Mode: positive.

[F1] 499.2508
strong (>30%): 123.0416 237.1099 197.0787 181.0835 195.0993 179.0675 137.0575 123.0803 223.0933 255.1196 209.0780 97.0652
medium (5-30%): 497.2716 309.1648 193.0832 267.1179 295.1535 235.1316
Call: Tentative composition C23H40NaO10+. A better scan would help confirm this. Estimated probability 0.72. Retention time: 9.4 min.

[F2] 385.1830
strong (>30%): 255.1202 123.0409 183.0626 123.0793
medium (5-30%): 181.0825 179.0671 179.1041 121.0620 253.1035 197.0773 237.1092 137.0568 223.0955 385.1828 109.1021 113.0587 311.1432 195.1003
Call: Not annotated. Retention time: 9.3 min.

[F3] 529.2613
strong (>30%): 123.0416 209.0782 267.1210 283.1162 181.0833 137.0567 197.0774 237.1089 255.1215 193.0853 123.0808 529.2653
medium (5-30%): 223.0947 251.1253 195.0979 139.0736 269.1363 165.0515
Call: No confident match or formula. Retention time: 9.2 min.

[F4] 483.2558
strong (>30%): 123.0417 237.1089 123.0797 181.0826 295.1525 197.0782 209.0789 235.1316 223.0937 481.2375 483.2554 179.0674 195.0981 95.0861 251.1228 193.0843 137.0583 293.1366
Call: No confident match or formula. Retention time: 9.3 min.

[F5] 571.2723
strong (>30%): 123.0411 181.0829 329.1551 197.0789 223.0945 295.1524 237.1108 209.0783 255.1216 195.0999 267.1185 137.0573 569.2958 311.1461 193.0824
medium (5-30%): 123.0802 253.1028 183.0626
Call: Unknown. Retention time: 9.3 min.

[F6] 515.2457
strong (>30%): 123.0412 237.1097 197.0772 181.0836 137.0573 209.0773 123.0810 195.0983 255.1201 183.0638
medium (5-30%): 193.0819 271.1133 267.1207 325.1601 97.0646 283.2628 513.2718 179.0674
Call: Tentative composition C21H35N6O9+. This spectrum alone may not be enough to confirm it. Estimated probability 0.82. Retention time: 9.2 min.

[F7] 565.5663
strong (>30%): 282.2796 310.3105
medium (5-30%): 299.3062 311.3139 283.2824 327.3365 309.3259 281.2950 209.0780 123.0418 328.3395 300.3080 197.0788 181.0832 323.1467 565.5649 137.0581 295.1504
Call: C36H73N2O2+; most likely C36H72N2O2 as [M+H]+. No structure assigned. A better scan would help confirm this. Estimated probability 0.74. Retention time: 9.3 min.
Candidates for C36H72N2O2 [M+H]+, with the chance of each: N-[2-(hexadecanoylamino)ethyl]octadecanamide, CCCCCCCCCCCCCCCCCC(=O)NCCNC(=O)CCCCCCCCCCCCCCC, p=0.16; N-[4-(hexadecanoylamino)butyl]hexadecanamide, CCCCCCCCCCCCCCCC(=O)NCCCCNC(=O)CCCCCCCCCCCCCCC, p=0.09; not listed, p=0.75

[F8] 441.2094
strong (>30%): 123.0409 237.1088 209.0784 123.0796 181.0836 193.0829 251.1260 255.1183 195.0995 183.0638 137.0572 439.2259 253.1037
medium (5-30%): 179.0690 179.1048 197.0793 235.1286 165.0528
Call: No confident match or formula. Retention time: 9.4 min.

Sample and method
Organism or sample type: Homo sapiens
Instrument: maXis
Preparation in this study: Plasma extracted with methanol, resuspended in 50% methanol; RP-HPLC C18 column, LC-MS/MS on maXis.
Extract: methanol, resuspended in 50% methanol
Material: plasma
Method: RP-HPLC C18, LC-MS/MS, maXis
Dose: 10x dilution
Title: HE test - plasma - untargeted MS
